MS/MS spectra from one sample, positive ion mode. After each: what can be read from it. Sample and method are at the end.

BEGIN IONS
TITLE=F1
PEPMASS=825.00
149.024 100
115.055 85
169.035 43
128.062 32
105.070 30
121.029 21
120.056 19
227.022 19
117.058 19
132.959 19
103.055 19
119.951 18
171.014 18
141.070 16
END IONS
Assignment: Fragments with one fitting formula: 141.070 C11H9+, 120.056 C6H6N3+, 115.055 C9H7+, 105.070 C8H9+, 103.055 C8H7+. RT 14.0 min.

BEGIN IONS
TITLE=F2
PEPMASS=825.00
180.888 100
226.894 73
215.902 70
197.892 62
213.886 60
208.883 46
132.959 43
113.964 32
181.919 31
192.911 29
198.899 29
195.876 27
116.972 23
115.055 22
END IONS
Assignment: Fragments with one fitting formula: 115.055 C9H7+. RT 14.0 min.

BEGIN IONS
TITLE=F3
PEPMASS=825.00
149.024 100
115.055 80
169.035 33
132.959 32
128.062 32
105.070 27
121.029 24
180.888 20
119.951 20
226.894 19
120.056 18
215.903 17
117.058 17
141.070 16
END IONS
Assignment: Fragments with one fitting formula: 141.070 C11H9+, 120.056 C6H6N3+, 115.055 C9H7+, 105.070 C8H9+. RT 14.0 min.

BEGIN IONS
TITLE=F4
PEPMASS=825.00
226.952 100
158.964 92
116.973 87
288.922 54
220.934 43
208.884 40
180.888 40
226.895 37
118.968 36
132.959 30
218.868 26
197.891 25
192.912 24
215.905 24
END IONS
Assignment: Unassigned. RT 14.0 min.

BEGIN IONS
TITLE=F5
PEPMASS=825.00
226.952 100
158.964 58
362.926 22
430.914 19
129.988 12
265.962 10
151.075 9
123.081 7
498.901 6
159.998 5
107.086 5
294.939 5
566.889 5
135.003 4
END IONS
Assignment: Fragments with one fitting formula: 123.081 C8H11O+, 107.086 C8H11+. RT 12.3 min.

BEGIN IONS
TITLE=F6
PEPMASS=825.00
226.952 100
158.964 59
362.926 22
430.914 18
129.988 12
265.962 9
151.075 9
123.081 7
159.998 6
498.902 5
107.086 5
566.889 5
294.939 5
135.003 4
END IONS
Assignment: Fragments with one fitting formula: 123.081 C8H11O+, 107.086 C8H11+. RT 12.3 min.

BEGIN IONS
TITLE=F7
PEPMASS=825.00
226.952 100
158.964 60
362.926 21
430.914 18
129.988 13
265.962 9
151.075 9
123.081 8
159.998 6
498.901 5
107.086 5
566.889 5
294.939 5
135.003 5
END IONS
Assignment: Fragments with one fitting formula: 123.081 C8H11O+, 107.086 C8H11+. RT 12.3 min.

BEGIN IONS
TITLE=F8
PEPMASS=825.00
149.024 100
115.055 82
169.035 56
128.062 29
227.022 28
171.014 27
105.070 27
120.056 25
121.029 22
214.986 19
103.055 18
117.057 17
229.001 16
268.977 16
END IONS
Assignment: Fragments with one fitting formula: 120.056 C6H6N3+, 115.055 C9H7+, 105.070 C8H9+, 103.055 C8H7+. RT 14.0 min.

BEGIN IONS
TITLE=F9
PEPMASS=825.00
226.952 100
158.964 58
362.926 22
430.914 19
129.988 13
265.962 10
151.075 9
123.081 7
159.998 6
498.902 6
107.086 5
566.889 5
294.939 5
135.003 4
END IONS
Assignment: Fragments with one fitting formula: 123.081 C8H11O+, 107.086 C8H11+. RT 12.3 min.

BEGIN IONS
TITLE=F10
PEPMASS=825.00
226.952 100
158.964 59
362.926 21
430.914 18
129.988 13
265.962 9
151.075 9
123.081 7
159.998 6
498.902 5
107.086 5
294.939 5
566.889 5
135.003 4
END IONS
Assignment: Fragments with one fitting formula: 123.081 C8H11O+, 107.086 C8H11+. RT 12.3 min.

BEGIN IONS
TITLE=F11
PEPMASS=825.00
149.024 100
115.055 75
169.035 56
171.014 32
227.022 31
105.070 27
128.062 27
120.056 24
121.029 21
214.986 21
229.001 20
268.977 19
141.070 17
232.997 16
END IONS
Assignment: Fragments with one fitting formula: 141.070 C11H9+, 120.056 C6H6N3+, 115.055 C9H7+, 105.070 C8H9+. RT 14.0 min.

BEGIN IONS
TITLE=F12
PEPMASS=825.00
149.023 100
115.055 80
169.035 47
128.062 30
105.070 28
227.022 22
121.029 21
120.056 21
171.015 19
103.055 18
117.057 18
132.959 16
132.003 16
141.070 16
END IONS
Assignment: Fragments with one fitting formula: 141.070 C11H9+, 120.056 C6H6N3+, 115.055 C9H7+, 105.070 C8H9+, 103.055 C8H7+. RT 14.0 min.

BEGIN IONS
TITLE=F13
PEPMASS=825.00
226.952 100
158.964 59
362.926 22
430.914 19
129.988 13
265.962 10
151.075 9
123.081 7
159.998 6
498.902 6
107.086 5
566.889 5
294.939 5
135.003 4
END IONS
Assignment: Fragments with one fitting formula: 123.081 C8H11O+, 107.086 C8H11+. RT 12.3 min.

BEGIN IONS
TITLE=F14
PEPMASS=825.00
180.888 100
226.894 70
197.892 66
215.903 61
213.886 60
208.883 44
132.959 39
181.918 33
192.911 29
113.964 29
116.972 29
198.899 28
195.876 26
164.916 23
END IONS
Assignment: Unknown. RT 14.0 min.

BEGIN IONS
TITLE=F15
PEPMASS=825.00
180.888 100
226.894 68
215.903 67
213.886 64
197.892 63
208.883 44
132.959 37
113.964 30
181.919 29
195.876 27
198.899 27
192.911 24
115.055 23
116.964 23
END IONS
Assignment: Fragments with one fitting formula: 115.055 C9H7+. RT 14.0 min.

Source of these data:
Mass spectrometer: Q Exactive HF
Preparation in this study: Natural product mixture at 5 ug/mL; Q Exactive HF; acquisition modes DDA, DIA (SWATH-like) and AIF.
Study design: A mixture of natural product standards was analysed with three acquisition modes: data-dependent MS/MS, data-independent (SWATH) and all-ion fragmentation. The design compares acquisition methods with triplicate injections.
Run type: standard
Dose: 5 ug/mL
Material: mixture of natural product standards
Method: all-ion fragmentation (AIF), Q Exactive HF
Project: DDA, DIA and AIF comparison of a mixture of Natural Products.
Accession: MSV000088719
